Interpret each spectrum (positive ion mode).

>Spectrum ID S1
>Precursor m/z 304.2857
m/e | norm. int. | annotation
304.2857 | 100 | precursor
286.2721 | 1 | 
260.2571 | 1 | 
257.2654 | 3 | 
256.2646 | 19 | C16H34NO+ loss of CH4O2
242.2484 | 1 | C15H32NO+ loss of C2H6O2
240.1517 | 1 | 
214.0808 | 1 | 
209.1006 | 1 | 
192.0197 | 1 | 
177.0153 | 1 | 
122.0812 | 4 | C4H12NO3+ loss of C13H26
118.0861 | 2 | C5H12NO2+ loss of C12H26O
86.0606 | 1 | 
-> [M+H]+ of C17H37NO3; a weak lead is N,N-bis(2-hydroxyethyl)tridecan-1-amine oxide, CCCCCCCCCCCCC[N+]([O-])(CCO)CCO or something close to it. tR 7.1 min.
Candidates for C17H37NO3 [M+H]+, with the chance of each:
  0.40 N,N-bis(2-hydroxyethyl)tridecan-1-amine oxide, CCCCCCCCCCCCC[N+]([O-])(CCO)CCO
  0.60 something else

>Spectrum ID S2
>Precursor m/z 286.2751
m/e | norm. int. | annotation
286.2751 | 100 | precursor
270.2665 | 2 | 
269.2672 | 19 | 
268.3079 | 2 | 
268.2640 | 89 | C17H34NO+ loss of H2O
173.0364 | 2 | 
100.0749 | 5 | C5H10NO+ loss of C12H26O
-> The ion is C17H36NO2+. A better scan would help confirm this. tR 7.2 min.
Candidates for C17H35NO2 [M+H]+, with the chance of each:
  0.08 3-dehydro-15-methylhexadecasphinganine, CC(C)CCCCCCCCCCCC(=O)C(N)CO
  0.92 something else

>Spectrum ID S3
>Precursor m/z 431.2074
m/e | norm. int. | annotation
415.2080 | 10 | 
383.2851 | 10 | 
338.9767 | 10 | 
333.2017 | 10 | 
299.1545 | 9 | 
297.1324 | 40 | C15H21O6+ loss of C9H10O
281.9606 | 12 | 
281.0022 | 9 | 
245.0934 | 10 | 
237.0599 | 11 | 
227.9509 | 10 | 
187.0332 | 11 | 
185.1393 | 9 | 
151.0772 | 17 | 
135.0810 | 14 | C9H11O+
133.0653 | 100 | C9H9O+
122.9718 | 11 | 
119.0871 | 38 | 
-> Best ion formula, uncertain: C24H31O7+. tR 7.2 min.

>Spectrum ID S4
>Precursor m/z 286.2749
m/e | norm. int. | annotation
286.2751 | 100 | precursor
282.9867 | 2 | 
270.2757 | 2 | 
269.2668 | 29 | 
268.2643 | 99 | C17H34NO+ loss of H2O
268.1304 | 3 | 
248.0582 | 2 | 
242.2463 | 2 | 
239.2625 | 2 | 
238.2490 | 3 | 
238.0626 | 2 | 
173.9960 | 3 | 
113.0579 | 2 | 
104.0714 | 4 | 
100.0756 | 5 | C5H10NO+ loss of C12H26O
-> Ion C17H36NO2+, likely [M+H]+ of C17H35NO2; structure open. A better scan would help confirm this. tR 7.2 min.

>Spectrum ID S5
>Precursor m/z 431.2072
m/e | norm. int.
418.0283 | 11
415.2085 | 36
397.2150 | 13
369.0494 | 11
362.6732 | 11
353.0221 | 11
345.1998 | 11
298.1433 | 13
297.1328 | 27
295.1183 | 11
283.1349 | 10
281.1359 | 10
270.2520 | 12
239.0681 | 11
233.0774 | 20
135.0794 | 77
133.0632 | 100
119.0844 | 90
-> Best ion formula, uncertain: C24H31O7+. A better scan would help confirm this. tR 7.2 min.

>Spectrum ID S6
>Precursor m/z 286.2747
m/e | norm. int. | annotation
286.2748 | 88 | precursor
270.2754 | 3 | 
270.1735 | 3 | 
269.2713 | 12 | 
268.2999 | 4 | 
268.2636 | 100 | C17H34NO+ loss of H2O
250.0228 | 4 | 
249.0111 | 4 | 
244.9483 | 3 | 
241.2412 | 3 | 
228.1399 | 5 | 
217.1956 | 3 | 
212.0130 | 6 | 
150.0018 | 3 | 
149.0141 | 5 | 
141.0048 | 3 | 
118.0814 | 3 | 
82.0693 | 3 | 
-> Ion C17H36NO2+, likely [M+H]+ of C17H35NO2; structure open. A better scan would help confirm this. tR 7.2 min.

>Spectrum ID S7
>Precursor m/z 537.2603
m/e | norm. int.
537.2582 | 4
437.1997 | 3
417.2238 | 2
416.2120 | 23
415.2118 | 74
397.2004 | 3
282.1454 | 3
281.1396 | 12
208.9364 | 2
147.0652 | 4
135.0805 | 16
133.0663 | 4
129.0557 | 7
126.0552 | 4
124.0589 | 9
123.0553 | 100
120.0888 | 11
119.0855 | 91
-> By mass alone: 129.0557 C6H9O3+, 119.0855 C9H11+. Tentative formulas, best first: C30H37N2O7+, score 0.09. tR 7.3 min.

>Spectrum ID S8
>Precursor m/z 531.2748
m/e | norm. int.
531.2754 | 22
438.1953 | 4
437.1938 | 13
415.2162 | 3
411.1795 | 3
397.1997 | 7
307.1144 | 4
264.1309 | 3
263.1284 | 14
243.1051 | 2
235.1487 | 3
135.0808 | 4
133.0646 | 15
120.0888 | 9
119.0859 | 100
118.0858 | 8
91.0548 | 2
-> By mass alone: 119.0859 C9H11+, 118.0858 C5H12NO2+. tR 7.3 min.

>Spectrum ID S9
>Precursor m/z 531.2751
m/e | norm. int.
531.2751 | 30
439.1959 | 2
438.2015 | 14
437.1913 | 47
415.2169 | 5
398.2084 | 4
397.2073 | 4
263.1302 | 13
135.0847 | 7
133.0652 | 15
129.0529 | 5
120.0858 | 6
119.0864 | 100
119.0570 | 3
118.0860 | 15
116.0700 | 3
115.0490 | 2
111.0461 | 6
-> By mass alone: 119.0864 C9H11+, 118.0860 C5H12NO2+. tR 7.3 min.

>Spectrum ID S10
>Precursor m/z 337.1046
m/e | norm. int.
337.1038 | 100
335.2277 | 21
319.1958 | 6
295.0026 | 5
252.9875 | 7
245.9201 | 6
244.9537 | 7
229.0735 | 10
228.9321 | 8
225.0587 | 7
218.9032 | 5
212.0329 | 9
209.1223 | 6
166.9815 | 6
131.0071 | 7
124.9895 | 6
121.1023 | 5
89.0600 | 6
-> By mass alone: 121.1023 C9H13+, 89.0600 C4H9O2+. Often a marker: 89.0600 (polyethylene glycol unit); isomers are possible. tR 7.4 min.

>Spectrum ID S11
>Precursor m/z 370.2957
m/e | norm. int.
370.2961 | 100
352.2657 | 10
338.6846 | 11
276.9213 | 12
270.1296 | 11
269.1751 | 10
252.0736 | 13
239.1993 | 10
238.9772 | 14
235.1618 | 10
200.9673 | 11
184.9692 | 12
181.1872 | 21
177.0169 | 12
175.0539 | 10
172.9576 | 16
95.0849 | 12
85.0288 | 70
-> Best ion formula, uncertain: C21H40NO4+. tR 7.5 min.

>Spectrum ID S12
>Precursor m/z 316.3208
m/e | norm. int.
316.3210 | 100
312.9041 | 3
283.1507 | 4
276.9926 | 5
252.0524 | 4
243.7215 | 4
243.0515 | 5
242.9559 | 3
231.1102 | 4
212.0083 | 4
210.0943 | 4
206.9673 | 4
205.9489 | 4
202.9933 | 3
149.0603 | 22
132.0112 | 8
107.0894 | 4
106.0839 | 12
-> Best ion formula, uncertain: C19H42NO2+. A better scan would help confirm this. tR 7.5 min.

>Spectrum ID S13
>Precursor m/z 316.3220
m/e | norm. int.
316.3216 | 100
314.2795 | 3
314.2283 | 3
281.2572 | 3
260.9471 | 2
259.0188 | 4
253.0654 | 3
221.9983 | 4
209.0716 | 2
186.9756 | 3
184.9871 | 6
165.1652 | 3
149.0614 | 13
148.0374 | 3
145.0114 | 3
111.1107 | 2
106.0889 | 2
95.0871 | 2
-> Best ion formula, uncertain: C19H42NO2+. A better scan would help confirm this. tR 7.5 min.

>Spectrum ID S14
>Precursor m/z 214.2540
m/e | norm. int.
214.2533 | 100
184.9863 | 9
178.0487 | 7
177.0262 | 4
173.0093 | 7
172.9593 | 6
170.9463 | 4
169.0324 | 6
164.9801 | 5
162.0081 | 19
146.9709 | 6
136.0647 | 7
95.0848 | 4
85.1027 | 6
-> Best ion formula, uncertain: C14H32N+. A better scan would help confirm this. tR 7.5 min.

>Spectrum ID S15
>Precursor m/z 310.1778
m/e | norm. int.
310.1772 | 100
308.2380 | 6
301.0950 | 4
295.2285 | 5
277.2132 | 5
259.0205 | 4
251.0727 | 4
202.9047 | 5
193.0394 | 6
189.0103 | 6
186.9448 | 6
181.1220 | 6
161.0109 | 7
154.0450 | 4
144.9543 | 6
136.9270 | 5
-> The ion is C18H25NNaO2+. This ion alone may not settle the call. tR 7.5 min.

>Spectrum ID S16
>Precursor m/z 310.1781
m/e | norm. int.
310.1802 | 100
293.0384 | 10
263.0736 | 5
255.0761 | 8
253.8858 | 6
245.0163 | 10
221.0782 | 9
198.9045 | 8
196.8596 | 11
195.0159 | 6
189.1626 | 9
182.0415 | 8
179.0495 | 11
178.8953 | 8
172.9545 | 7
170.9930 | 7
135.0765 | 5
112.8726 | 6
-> The ion is C18H25NNaO2+. This ion alone may not settle the call. tR 7.6 min.

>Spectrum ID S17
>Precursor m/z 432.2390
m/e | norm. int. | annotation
422.1166 | 8 | 
416.2096 | 7 | 
415.2080 | 55 | 
367.1713 | 9 | 
326.9381 | 7 | 
310.1796 | 7 | C20H24NO2+ loss of C4H10O4
301.2175 | 8 | C20H29O2+ loss of C4H5NO4
288.1219 | 10 | C16H18NO4+ loss of C8H16O2
281.1370 | 7 | C15H21O5+ loss of C9H13NO
262.9095 | 7 | 
233.0832 | 10 | 
205.0639 | 11 | C15H9O+
192.9487 | 7 | 
185.0784 | 7 | 
135.0804 | 54 | C9H11O+
129.0461 | 8 | 
120.0873 | 15 | 
119.0850 | 100 | C9H11+
-> Best ion formula, uncertain: C24H34NO6+. tR 7.6 min.

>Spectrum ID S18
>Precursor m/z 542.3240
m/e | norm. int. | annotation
542.3254 | 100 | precursor
540.3058 | 14 | 
524.3091 | 5 | 
509.1360 | 3 | 
507.5029 | 8 | 
506.2983 | 4 | 
495.5218 | 3 | 
481.2341 | 8 | 
404.4817 | 3 | 
359.2620 | 4 | 
335.2391 | 3 | 
298.9798 | 3 | 
243.0412 | 3 | 
185.0785 | 3 | 
184.0739 | 95 | C5H15NO4P+
146.9855 | 4 | C4H4O4P+
124.9990 | 8 | C2H6O4P+
104.1069 | 34 | C5H14NO+
-> Probably LPC 20:5, C28H48NO7P, as [M+H]+. tR 7.7 min.

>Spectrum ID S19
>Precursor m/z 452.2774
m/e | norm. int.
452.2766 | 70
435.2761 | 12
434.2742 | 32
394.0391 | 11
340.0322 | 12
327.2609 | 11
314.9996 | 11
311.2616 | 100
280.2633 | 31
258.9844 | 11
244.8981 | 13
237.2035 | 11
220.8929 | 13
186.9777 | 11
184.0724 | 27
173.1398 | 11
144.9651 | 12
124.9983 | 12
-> Best ion formula, uncertain: C21H43NO7P+. Much of the strong signal is not assigned to this ion. tR 7.7 min.

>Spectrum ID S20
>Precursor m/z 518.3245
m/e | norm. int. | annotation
518.3224 | 100 | precursor
516.7552 | 5 | 
516.3051 | 31 | 
500.3128 | 7 | C26H47NO6P+ loss of H2O
458.2310 | 4 | 
457.2304 | 19 | 
457.1729 | 4 | 
407.7341 | 3 | 
400.0207 | 3 | 
389.1042 | 3 | 
337.2670 | 4 | 
311.2506 | 8 | 
258.1070 | 3 | 
206.9951 | 4 | 
184.0732 | 79 | C5H15NO4P+
124.9988 | 9 | 
104.1069 | 30 | C5H14NO+
86.0986 | 4 | 
-> Ion C26H49NO7P+, likely [M+H]+ of C26H48NO7P; structure open. A better scan would help confirm this. tR 7.7 min.

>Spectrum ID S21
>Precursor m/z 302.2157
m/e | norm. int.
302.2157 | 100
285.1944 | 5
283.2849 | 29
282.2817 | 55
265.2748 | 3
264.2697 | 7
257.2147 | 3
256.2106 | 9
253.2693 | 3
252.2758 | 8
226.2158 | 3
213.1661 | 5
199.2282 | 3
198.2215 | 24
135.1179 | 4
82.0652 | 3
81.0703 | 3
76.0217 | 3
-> Best ion formula, uncertain: C16H32NO2S+. tR 7.8 min.

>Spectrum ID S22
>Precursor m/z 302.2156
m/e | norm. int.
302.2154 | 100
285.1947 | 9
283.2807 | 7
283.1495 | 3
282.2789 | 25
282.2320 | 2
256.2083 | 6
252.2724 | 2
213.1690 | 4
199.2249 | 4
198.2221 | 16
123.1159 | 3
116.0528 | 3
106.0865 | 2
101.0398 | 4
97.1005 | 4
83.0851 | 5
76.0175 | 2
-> Best ion formula, uncertain: C16H32NO2S+. tR 7.8 min.

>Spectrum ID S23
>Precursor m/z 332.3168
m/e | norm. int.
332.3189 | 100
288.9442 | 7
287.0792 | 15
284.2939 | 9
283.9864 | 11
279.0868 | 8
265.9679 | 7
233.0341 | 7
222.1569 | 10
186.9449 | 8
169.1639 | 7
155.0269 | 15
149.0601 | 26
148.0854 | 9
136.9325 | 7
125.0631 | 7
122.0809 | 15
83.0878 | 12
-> Best ion formula, uncertain: C19H42NO3+. A better scan would help confirm this. tR 7.8 min.

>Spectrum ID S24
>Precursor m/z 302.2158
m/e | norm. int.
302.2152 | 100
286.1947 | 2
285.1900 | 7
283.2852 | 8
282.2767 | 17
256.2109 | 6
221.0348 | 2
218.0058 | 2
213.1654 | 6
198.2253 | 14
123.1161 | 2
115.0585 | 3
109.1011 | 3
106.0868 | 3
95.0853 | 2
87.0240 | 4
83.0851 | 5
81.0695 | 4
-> Best ion formula, uncertain: C16H32NO2S+. tR 7.8 min.

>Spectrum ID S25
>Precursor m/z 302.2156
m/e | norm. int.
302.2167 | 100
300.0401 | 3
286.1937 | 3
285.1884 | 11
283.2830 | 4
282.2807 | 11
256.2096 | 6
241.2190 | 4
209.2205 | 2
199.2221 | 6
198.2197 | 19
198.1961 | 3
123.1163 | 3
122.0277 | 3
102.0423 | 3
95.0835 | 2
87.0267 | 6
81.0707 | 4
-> Best ion formula, uncertain: C16H32NO2S+. A better scan would help confirm this. tR 7.8 min.

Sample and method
Source: Mus musculus
Instrument: Bruker impact HD (Q-TOF)
Preparation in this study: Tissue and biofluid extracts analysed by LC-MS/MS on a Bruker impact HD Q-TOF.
Treatment: saline (vehicle control)
Time: embryonic day 17.5
Material: fetal liver
Data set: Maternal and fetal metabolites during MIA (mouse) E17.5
Keywords: Microbiome, pregnancy, fetomaternal
